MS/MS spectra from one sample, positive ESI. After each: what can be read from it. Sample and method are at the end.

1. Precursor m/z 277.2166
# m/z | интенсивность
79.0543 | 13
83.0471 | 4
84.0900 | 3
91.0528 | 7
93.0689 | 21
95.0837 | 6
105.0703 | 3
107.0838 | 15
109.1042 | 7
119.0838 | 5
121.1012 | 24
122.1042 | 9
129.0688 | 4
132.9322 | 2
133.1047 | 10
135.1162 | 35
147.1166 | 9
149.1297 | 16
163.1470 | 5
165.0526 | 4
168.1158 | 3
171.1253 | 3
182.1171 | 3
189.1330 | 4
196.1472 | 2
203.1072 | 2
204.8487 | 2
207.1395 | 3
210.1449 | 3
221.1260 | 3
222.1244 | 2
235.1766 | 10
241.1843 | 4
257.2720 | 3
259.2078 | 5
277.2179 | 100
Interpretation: Composition C18H29O2+; not identified further. It comes off at 5.7 min.

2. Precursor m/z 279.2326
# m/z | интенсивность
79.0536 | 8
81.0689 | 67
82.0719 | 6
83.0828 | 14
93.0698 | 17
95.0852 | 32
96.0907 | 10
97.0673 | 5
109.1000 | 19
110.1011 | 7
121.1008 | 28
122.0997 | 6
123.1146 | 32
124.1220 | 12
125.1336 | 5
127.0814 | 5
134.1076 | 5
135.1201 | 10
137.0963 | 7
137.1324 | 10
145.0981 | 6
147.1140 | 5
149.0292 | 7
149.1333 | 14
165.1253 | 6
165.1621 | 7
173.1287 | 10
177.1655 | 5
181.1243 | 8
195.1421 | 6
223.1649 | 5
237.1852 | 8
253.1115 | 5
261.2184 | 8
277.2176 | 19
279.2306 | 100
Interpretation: Composition C18H31O2+; not identified further. This scan alone may not settle the call. It comes off at 5.7 min.
Peaks: 79.0536 C6H7+ | 81.0689 C6H9+ | 93.0698 C7H9+ | 95.0852 C7H11+ | 121.1008 C9H13+ | 137.0963 C9H13O+ | 137.1324 C10H17+ | 149.1333 C11H17+ | 237.1852 C15H25O2+ (loss of C3H6) | 279.2306 C18H31O2+ precursor

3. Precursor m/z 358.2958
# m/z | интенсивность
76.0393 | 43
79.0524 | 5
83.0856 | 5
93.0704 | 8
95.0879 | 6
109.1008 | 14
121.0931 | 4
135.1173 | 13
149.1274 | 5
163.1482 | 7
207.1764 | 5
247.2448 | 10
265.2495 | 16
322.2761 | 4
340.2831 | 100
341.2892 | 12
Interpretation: Composition C20H40NO4+; not identified further. It comes off at 5.9 min.

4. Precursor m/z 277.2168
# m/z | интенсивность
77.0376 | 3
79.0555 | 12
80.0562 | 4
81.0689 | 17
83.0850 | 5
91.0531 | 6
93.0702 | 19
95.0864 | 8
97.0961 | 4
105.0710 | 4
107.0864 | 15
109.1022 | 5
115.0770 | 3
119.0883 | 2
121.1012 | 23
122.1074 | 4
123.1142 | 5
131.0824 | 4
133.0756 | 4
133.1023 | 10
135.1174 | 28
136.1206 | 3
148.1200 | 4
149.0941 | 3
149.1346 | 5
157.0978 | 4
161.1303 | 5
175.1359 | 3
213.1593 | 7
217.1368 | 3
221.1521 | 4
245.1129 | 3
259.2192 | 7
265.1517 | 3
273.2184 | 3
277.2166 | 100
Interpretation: Composition C18H29O2+; not identified further. It comes off at 5.7 min.

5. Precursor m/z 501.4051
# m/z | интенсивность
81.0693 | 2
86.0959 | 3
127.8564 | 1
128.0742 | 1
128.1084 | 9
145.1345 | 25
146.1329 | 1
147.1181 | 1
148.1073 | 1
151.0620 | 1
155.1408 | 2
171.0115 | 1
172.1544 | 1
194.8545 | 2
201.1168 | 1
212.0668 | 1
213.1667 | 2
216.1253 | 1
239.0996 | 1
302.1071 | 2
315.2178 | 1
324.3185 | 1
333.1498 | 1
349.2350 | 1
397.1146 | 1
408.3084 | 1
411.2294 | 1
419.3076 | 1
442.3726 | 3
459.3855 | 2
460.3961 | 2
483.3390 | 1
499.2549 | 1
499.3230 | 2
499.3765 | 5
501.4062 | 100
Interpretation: C31H53N2O3+; most likely C31H52N2O3 as [M+H]+. No structure assigned. This scan alone may not settle the call. It comes off at 5.8 min.
Candidates, with the chance of each: CC(=O)NCCCCCNC(=O)CCC(C)C1CCC2C3CCC4CC(=O)CCC4(C)C3CCC12C as [M+H]+ (in silico) 0.07 | CC(=O)NCCCCCNC(=O)CCC(C)C1CCC2C3CCC4CC(O)CCC4(C)C3CC(O)C12C as [M+H-H2O]+ (in silico) 0.04 | CC(=O)NCCCCCNC(=O)CCC(C)C1CCC2C3CC(O)C4CC(O)CCC4(C)C3CCC12C as [M+H-H2O]+ (in silico) 0.03 | other 0.86
Peaks: 81.0693 C6H9+ | 86.0959 C5H12N+ | 145.1345 C7H17N2O+ | 501.4062 C31H53N2O3+ precursor

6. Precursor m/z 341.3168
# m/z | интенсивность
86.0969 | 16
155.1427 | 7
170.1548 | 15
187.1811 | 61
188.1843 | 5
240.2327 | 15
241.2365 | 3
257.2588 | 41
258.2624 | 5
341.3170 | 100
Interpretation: [M+H]+ of C20H40N2O2; a weak lead is N-[9-(pentanoylamino)nonyl]hexanamide, CCCCCC(=O)NCCCCCCCCCNC(=O)CCCC or something close to it. Likely class: Fatty Acyls. It comes off at 5.7 min.
Peaks: 86.0969 C5H12N+ | 155.1427 C10H19O+ | 170.1548 C10H20NO+ | 187.1811 C10H23N2O+ | 240.2327 C15H30NO+ | 257.2588 C15H33N2O+ (loss of C5H8O) | 341.3170 C20H41N2O2+ precursor

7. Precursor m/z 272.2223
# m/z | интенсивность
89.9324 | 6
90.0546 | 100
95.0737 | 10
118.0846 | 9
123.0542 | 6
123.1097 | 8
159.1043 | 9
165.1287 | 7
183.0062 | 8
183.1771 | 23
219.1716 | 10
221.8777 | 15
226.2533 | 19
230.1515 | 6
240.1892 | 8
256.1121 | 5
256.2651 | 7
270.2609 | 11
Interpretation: C15H30NO3+; most likely C15H29NO3 as [M+H]+. No structure assigned. Likely class: Carboxylic acids and derivatives. It comes off at 5.7 min.
Candidates for C15H29NO3 [M+H]+, with the chance of each: N-Dodecanoyl-N-methylglycine, CCCCCCCCCCCC(=O)N(C)CC(=O)O 0.23 | 2-(dodecanoylamino)propanoic acid, CCCCCCCCCCCC(=O)NC(C)C(=O)O 0.10 | 3-(dodecanoylamino)propanoic acid, CCCCCCCCCCCC(=O)NCCC(=O)O 0.10 | other 0.57
Peaks: 90.0546 C3H8NO2+

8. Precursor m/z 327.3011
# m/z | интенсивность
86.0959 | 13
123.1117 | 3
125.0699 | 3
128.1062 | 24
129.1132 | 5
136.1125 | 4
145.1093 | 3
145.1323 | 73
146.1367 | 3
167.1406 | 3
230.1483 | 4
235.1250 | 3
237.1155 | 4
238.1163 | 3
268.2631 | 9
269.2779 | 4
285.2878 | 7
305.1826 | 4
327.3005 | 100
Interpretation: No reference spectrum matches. Formula: undetermined. Fragments with one fitting formula: 86.0959 C5H12N+. Often a marker: 86.0959 (leucine or isoleucine immonium); isomers are possible. It comes off at 5.7 min.

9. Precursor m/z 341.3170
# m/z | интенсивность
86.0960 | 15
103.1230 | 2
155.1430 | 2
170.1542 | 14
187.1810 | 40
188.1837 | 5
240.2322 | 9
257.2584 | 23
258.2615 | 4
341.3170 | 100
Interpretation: [M+H]+ of C20H40N2O2; a weak lead is N-[9-(pentanoylamino)nonyl]hexanamide, CCCCCC(=O)NCCCCCCCCCNC(=O)CCCC or something close to it. Likely class: Fatty Acyls. It comes off at 5.7 min.
Peaks: 86.0960 C5H12N+ | 103.1230 C5H15N2+ | 155.1430 C10H19O+ | 170.1542 C10H20NO+ | 187.1810 C10H23N2O+ | 240.2322 C15H30NO+ | 257.2584 C15H33N2O+ (loss of C5H8O) | 341.3170 C20H41N2O2+ precursor

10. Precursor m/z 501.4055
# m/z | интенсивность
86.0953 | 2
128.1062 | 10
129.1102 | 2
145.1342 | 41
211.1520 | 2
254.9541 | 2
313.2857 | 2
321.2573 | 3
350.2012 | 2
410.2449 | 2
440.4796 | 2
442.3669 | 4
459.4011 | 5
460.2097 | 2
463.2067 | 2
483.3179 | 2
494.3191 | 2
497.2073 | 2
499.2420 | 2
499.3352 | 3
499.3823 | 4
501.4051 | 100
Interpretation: C31H53N2O3+; most likely C31H52N2O3 as [M+H]+. No structure assigned. Likely class: Steroids and steroid derivatives. It comes off at 5.8 min.
Candidates, with the chance of each: CC(=O)NCCCCCNC(=O)CCC(C)C1CCC2C3CCC4CC(=O)CCC4(C)C3CCC12C as [M+H]+ (in silico) 0.10 | CC(=O)NCCCCCNC(=O)CCC(C)C1CCC2C3CCC4CC(O)CCC4(C)C3CC(O)C12C as [M+H-H2O]+ (in silico) 0.04 | CC(=O)NCCCCCNC(=O)CCC(C)C1CCC2C3CC(O)C4CC(O)CCC4(C)C3CCC12C as [M+H-H2O]+ (in silico) 0.03 | N-acetyl-cadaverine-CDCA, CC(=O)NCCCCCNC(=O)CCC(C)C1CCC2C3C(O)CC4CC(O)CCC4(C)C3CCC12C as [M+H-H2O]+ (in silico) 0.03 | other 0.80
Peaks: 128.1062 C7H14NO+ | 145.1342 C7H17N2O+ | 313.2857 C18H37N2O2+ | 442.3669 C29H48NO2+ (loss of C2H5NO) | 501.4051 C31H53N2O3+ precursor

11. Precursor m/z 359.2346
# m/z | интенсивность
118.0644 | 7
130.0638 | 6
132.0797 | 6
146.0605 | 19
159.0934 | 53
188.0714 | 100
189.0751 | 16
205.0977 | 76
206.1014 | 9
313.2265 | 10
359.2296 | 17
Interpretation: [M+H]+ of C21H30N2O3, probably C10:0 N-Acyl Tryptophan, CCCCCCCCCC(=O)NC(Cc1c[nH]c2ccccc12)C(=O)O. Likely class: Carboxylic acids and derivatives. It comes off at 5.6 min.
Candidates for C21H30N2O3 [M+H]+, with the chance of each: C10:0 N-Acyl Tryptophan, CCCCCCCCCC(=O)NC(Cc1c[nH]c2ccccc12)C(=O)O 0.89 | other 0.11
Peaks: 118.0644 C8H8N+ (piece *c1c[nH]c2ccccc12) | 146.0605 C9H8NO+ | 188.0714 C11H10NO2+ (piece *C(Cc1c[nH]c2ccccc12)C(=O)O) | 205.0977 C11H13N2O2+ (piece *NC(Cc1c[nH]c2ccccc12)C(=O)O) | 313.2265 C20H29N2O+ (loss of CH2O2) | 359.2296 C21H31N2O3+ precursor

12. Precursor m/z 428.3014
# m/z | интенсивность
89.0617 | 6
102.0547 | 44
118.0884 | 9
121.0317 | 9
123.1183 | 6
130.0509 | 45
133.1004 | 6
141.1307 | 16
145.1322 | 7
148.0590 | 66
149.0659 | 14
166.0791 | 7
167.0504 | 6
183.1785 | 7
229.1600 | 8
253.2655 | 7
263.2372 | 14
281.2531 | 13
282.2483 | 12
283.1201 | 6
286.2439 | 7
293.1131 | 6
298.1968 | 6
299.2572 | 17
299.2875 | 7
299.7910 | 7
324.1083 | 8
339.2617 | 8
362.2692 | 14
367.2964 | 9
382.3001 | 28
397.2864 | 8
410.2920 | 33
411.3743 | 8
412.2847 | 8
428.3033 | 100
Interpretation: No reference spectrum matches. Formula: undetermined. Fragments with one fitting formula: 102.0547 C4H8NO2+. It comes off at 5.8 min.

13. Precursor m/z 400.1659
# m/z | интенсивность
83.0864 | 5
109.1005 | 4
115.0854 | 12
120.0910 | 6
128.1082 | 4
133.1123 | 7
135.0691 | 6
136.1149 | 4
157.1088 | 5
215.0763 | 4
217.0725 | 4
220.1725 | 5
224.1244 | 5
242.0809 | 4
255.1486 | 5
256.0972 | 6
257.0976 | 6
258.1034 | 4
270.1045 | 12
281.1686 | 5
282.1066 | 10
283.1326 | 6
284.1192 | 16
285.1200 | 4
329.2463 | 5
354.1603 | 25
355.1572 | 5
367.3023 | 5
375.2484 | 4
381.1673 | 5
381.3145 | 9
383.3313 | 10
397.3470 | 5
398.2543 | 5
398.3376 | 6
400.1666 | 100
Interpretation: Ion formula probably C24H22N3O3+. It comes off at 5.7 min.

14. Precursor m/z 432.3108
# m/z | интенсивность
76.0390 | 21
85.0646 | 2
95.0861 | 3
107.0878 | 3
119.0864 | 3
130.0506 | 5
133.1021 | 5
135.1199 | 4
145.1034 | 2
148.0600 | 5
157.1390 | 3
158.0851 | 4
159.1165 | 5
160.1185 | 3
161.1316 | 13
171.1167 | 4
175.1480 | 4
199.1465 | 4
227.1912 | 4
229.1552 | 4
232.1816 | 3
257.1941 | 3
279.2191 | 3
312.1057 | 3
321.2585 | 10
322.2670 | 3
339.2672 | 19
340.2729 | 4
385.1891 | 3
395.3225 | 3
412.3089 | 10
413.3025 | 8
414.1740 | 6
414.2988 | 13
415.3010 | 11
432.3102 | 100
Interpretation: Composition C26H42NO4+; not identified further. It comes off at 5.7 min.

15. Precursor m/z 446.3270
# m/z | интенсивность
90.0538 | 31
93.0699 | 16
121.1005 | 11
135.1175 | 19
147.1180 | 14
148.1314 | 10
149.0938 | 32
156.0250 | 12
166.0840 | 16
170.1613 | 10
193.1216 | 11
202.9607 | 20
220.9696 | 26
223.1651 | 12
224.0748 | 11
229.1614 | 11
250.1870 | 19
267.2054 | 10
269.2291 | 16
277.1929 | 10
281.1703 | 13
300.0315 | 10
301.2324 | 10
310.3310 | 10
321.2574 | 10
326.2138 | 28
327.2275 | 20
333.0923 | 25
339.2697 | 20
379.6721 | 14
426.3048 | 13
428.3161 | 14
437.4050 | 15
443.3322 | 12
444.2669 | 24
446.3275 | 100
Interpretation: Ion formula probably C27H44NO4+. Some main peaks are unassigned, so the spectrum may be mixed. It comes off at 5.9 min.

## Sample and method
Sample origin: Homo sapiens
Acquired on: maXis impact HD
Extract: 90% ethanol-water
Method: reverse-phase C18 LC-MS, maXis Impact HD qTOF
Material: stool (fecal swab)
Project: American Gut Phase 1 - Metabolomics
Tags: human, stool, fecal, metabolome
MassIVE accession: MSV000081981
